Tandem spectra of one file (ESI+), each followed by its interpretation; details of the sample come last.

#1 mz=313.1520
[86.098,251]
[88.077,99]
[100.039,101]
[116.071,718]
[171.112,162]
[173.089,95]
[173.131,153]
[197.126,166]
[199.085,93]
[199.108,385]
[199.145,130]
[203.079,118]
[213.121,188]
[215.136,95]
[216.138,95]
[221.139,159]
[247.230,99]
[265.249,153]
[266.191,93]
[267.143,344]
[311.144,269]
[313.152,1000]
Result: By mass alone: 116.071 C5H10NO2+, 100.039 C4H6NO2+. It comes off at 123 s.

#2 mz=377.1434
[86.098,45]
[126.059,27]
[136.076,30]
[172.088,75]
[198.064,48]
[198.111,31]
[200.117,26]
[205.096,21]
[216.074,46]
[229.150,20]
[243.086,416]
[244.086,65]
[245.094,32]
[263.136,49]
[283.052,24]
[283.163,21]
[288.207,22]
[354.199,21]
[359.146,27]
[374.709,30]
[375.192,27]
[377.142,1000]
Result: Assigned ions: 244.086 C16H10N3+, 216.074 C11H10N3O2+, 200.117 C12H14N3+, 198.111 C10H16NO3+, 198.064 C11H8N3O+, 136.076 C8H10NO+. [M+H]+ of C17H20N4O6; best candidate, uncertain: Riboflavin, Cc1cc2nc3c(=O)[nH]c(=O)nc-3n(CC(O)C(O)C(O)CO)c2cc1C. It comes off at 134 s.
Candidates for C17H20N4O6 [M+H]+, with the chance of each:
Riboflavin, Cc1cc2nc3c(=O)[nH]c(=O)nc-3n(CC(O)C(O)C(O)CO)c2cc1C 58%
Cc1ccc2c(nc3c(=O)[nH]c(=O)nc-3n2CC(O)C(O)C(O)CO)c1C 12%
Cc1cc2nc3[nH]c(=O)n(CC(O)C(O)C(O)CO)c(=O)c3nc2cc1C 4%
something else 26%

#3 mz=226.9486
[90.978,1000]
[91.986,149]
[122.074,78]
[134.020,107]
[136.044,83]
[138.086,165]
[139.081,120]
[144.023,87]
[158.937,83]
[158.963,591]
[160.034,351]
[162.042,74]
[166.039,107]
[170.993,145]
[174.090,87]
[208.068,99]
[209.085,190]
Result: Reads as inorganic or metal-containing ion. This scan alone may not settle the call. It comes off at 16 s.

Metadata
Organism: Mus musculus
Acquired on: maXis
Study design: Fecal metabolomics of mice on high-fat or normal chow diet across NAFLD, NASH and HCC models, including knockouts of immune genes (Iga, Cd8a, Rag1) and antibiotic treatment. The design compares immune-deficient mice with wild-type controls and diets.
Antibiotics: none
Material: feces
Treatment: high-fat diet
Health: FVB, NASH driven HCC, no IgA
Method: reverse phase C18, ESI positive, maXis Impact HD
Time: 5 months
Genotype: Iga knockout
Extract: ethanol-water (9:1)
Strain: FVB
Dataset: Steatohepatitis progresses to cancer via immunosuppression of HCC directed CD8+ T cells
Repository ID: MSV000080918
